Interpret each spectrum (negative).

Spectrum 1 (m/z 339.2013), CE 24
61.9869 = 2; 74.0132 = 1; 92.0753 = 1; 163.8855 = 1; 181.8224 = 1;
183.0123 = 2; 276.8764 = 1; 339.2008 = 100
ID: Best ion formula, uncertain: C19H31O3S-. A better scan would help confirm this. tR 12.7 min.

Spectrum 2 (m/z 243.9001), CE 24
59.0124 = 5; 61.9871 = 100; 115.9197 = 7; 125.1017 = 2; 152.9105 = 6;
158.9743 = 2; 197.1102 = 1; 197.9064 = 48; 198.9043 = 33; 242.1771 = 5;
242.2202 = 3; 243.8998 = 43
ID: Likely inorganic or metal-containing ion. tR 12.7 min.

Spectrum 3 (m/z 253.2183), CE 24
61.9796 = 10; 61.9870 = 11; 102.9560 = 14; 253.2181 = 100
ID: Best ion formula, uncertain: C16H29O2-. tR 12.7 min.

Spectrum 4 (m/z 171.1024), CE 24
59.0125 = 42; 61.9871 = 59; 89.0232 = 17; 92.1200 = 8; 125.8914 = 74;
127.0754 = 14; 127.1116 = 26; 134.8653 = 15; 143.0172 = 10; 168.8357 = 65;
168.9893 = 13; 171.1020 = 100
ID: Neutral losses: CO2 to 127.1116. Formula: undetermined. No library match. The spectrum may be mixed. tR 12.7 min.

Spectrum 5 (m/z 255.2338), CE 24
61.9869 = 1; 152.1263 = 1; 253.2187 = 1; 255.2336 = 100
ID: Best ion formula, uncertain: C16H31O2-. tR 12.7 min.

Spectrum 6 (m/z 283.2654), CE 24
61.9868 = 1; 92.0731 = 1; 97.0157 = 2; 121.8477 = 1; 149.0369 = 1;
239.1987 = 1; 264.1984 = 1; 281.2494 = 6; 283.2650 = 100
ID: Composition C18H35O2-; not identified further. A better scan would help confirm this. tR 12.7 min.

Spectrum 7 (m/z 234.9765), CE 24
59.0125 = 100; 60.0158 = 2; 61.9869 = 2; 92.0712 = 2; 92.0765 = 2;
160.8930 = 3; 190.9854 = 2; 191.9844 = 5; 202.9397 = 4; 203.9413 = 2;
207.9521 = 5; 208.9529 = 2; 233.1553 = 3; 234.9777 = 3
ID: Candidate ion formulas, none certain: C6H4ClN2O6- 0.65. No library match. tR 12.8 min.

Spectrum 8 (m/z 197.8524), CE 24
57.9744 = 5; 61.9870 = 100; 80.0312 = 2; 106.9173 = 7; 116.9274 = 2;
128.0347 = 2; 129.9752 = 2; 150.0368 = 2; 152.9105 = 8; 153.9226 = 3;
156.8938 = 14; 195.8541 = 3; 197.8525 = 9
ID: Likely inorganic or metal-containing ion. tR 12.8 min.

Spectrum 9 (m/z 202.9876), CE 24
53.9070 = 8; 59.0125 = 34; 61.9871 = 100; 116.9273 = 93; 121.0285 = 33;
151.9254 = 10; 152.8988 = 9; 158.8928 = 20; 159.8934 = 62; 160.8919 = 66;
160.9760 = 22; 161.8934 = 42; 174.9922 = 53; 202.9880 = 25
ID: Likely inorganic or metal-containing ion. A better scan would help confirm this. tR 12.8 min.

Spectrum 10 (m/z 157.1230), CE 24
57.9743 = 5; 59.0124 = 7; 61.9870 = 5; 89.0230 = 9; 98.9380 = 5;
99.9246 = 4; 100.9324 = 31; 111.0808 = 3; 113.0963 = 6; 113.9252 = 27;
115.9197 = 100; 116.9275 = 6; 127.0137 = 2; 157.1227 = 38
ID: Best ion formula, uncertain: C9H17O2-. Much of the strong signal is not assigned to this ion. The spectrum may be mixed. tR 12.8 min.

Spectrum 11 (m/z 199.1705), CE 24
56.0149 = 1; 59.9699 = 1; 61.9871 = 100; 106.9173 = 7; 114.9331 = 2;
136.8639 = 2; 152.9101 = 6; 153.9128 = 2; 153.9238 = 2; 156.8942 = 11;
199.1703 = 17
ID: Likely inorganic or metal-containing ion. The spectrum may be mixed. tR 12.8 min.

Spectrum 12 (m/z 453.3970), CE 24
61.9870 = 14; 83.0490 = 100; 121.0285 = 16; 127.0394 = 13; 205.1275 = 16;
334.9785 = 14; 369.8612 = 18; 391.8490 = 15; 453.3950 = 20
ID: Candidate ion formulas, none certain: C28H53O4- 0.66. Under C28H53O4-: fragments: 127.0394 C6H7O3-, 121.0285 C7H5O2-, 83.0490 C5H7O-. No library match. tR 12.8 min.

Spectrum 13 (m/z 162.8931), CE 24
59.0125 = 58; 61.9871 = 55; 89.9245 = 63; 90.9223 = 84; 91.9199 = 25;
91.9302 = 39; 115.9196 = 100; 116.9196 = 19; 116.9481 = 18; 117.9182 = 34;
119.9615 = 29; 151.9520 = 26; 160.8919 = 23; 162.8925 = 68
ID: Likely inorganic or metal-containing ion. The spectrum may be mixed. tR 12.8 min.

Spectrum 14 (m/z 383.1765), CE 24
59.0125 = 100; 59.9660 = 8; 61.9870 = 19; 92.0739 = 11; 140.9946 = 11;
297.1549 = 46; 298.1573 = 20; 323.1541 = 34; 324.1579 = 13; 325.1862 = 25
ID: Neutral losses: C2H4O2 to 323.1541. Candidate ion formulas, none certain: C17H27N4O4S- 0.19. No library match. tR 12.8 min.

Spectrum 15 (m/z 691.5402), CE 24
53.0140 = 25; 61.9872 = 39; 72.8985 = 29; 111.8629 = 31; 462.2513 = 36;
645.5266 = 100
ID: Likely inorganic or metal-containing ion. tR 12.8 min.

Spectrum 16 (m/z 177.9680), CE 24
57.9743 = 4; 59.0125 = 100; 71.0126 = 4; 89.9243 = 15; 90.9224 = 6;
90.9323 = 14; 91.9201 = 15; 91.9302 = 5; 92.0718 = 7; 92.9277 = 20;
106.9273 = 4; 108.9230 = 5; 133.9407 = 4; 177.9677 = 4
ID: Likely inorganic or metal-containing ion. tR 12.9 min.

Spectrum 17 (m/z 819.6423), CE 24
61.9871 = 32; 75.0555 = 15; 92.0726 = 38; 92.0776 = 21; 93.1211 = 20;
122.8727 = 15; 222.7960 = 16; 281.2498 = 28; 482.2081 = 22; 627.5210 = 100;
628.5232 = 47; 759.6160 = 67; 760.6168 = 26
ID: Formula: undetermined. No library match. tR 12.9 min.

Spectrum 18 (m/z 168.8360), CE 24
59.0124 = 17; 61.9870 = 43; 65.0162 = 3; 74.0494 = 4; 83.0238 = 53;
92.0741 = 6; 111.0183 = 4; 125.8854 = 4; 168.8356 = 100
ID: Formula: undetermined. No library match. tR 12.9 min.

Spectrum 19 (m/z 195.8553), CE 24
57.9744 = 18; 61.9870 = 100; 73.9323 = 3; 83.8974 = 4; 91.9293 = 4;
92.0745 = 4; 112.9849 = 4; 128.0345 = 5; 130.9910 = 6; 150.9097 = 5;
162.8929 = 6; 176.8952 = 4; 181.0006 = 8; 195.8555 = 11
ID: Likely inorganic or metal-containing ion. tR 12.9 min.

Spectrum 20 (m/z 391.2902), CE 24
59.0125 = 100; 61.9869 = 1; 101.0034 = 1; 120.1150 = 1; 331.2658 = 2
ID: Candidate ion formulas, none certain: C21H43O4S- 0.21. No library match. tR 12.9 min.

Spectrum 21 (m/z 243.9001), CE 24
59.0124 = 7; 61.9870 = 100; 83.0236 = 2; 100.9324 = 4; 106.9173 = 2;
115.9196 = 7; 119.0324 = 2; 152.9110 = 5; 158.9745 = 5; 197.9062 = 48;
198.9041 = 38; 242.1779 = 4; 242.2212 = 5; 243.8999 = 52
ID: Likely inorganic or metal-containing ion. tR 12.9 min.

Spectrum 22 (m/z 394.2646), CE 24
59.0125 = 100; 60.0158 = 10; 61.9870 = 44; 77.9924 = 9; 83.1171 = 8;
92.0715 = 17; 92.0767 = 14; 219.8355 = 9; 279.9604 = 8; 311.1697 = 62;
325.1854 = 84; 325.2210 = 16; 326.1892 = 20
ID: Candidate ion formulas, none certain: C19H40NO5S- 0.08. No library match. tR 12.9 min.

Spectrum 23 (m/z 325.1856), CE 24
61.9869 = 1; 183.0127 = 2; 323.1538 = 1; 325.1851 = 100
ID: Best ion formula, uncertain: C18H29O3S-. tR 12.9 min.
Fragment ions: 183.0127 = C8H7O3S-; 325.1851 = C18H29O3S- precursor

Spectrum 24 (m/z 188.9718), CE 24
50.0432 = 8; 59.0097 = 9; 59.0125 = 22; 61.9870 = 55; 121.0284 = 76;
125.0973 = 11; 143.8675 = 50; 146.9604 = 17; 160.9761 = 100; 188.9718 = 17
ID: Neutral losses: CO to 160.9761, C2H2O to 146.9604. Formula: undetermined. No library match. tR 12.9 min.

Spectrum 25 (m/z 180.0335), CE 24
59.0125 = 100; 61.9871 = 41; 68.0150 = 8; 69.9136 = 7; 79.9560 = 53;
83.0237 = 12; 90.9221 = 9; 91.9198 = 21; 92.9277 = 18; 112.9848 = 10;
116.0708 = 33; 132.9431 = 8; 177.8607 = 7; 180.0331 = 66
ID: Candidate ion formulas, none certain: C5H10NO4S- 0.90. Under C5H10NO4S-: main product ions: 116.0708 C5H10NO2-, 68.0150 C3H2NO-, 59.0125 C2H3O2-. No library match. tR 12.9 min.

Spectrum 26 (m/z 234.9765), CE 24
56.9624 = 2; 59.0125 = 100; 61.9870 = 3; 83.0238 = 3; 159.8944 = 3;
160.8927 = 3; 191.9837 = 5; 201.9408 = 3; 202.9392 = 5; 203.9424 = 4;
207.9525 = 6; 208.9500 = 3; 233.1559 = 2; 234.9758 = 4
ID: Candidate ion formulas, none certain: C6H4ClN2O6- 0.66. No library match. tR 13.0 min.

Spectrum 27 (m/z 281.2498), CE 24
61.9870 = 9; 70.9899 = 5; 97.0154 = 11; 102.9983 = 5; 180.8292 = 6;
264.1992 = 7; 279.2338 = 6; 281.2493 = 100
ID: Best ion formula, uncertain: C18H33O2-. Possibly formed in the source. tR 13.0 min.

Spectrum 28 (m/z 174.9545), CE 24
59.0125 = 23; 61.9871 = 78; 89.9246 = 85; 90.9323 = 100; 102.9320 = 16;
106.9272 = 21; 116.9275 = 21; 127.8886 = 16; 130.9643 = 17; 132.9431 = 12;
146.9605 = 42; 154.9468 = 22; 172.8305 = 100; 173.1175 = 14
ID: Likely inorganic or metal-containing ion. tR 13.0 min.

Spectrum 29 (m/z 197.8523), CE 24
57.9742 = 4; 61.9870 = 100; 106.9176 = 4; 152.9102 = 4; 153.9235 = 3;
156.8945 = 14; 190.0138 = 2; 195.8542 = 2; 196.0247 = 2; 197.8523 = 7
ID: Likely inorganic or metal-containing ion. tR 13.0 min.

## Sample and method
Species: Homo sapiens
Instrument: Thermo Q Exactive Orbitrap
Run details: genotype: IFITM3 overexpression; strain: K562; material: cultured cells; group: K562 Oe-IFITM3; chromatography: Reversed phase; ACQUITY UPLC HSS T3 (150 x 2.1mm,1.8um)
Project: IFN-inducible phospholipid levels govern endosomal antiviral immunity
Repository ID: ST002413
